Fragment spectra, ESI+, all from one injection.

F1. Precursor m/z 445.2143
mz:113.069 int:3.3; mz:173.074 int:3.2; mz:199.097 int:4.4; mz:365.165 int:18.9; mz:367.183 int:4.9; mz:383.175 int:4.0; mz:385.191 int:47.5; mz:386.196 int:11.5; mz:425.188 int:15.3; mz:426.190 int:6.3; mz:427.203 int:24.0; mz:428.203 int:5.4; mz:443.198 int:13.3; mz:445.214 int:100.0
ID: Ranked ion formulas (unconfirmed): C24H30FN2O5+ (74% of fragment height). Neutral losses: H2O to 427.203, C2H4O2 to 385.191. Eluted at 3.5 min.

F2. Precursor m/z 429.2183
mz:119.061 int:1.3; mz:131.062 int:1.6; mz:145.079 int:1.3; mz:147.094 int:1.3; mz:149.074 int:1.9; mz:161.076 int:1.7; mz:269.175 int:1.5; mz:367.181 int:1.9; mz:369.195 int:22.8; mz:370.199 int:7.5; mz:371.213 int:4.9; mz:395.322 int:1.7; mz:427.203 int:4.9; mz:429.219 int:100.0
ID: Neutral losses: C2H4O2 to 369.195. Fragments with one fitting formula: 119.061 C7H7N2+. Eluted at 4.9 min.

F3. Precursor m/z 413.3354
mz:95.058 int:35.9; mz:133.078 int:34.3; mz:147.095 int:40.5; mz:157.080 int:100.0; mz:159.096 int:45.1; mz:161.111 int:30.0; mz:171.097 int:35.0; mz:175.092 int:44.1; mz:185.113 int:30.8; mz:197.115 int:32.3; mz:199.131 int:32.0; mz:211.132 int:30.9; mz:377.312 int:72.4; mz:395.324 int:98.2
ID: Neutral losses: H2O to 395.324. Eluted at 4.5 min.

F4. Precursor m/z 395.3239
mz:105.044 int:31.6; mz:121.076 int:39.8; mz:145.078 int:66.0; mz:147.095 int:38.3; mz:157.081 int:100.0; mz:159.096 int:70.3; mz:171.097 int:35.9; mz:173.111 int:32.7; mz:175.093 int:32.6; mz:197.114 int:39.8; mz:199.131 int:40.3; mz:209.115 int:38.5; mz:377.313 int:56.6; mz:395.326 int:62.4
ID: Neutral losses: H2O to 377.313. Fragments with one fitting formula: 121.076 C7H9N2+. Eluted at 4.5 min.

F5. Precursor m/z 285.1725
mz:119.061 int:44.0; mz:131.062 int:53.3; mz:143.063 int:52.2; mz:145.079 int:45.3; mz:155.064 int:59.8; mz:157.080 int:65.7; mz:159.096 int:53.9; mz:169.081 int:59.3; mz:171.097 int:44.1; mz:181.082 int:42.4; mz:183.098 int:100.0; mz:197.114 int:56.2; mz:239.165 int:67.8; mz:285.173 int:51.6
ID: Fragments with one fitting formula: 119.061 C7H7N2+. Eluted at 5.2 min.

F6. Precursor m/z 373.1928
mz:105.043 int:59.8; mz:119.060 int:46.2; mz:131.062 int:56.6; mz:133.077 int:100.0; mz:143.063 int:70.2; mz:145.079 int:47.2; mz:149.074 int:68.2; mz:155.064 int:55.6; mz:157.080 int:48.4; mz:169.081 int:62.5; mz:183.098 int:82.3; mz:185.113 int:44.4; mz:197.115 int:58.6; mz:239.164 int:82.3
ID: Fragments with one fitting formula: 119.060 C7H7N2+. Eluted at 5.2 min.

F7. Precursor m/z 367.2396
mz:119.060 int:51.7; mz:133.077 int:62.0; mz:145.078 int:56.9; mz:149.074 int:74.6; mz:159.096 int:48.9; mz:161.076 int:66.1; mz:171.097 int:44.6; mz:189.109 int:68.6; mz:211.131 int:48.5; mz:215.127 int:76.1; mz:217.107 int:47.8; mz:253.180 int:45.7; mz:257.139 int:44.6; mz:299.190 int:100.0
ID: Fragments with one fitting formula: 119.060 C7H7N2+. Eluted at 4.1 min.

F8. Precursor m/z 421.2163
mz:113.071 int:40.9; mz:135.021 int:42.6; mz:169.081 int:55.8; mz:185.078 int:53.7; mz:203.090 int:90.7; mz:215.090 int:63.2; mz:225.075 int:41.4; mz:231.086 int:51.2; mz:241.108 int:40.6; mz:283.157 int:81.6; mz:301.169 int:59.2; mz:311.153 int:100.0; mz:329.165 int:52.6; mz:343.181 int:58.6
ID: Fragments with one fitting formula: 113.071 C5H9N2O+. Eluted at 3.7 min.

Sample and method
Species: Sarcophyton glaucum
Mass spectrometer: maXis
Sample metadata: setting: Peleliu; material: soft coral crude extract; latitude and longitude as deposited: 6.98 N, 134.22 E; method: C18 reverse phase, ESI positive, maXis; extract: dichloromethane-methanol (1:1); strain: S. glaucum clade F
Data set: Sarcophyton coral samples from Palau
MassIVE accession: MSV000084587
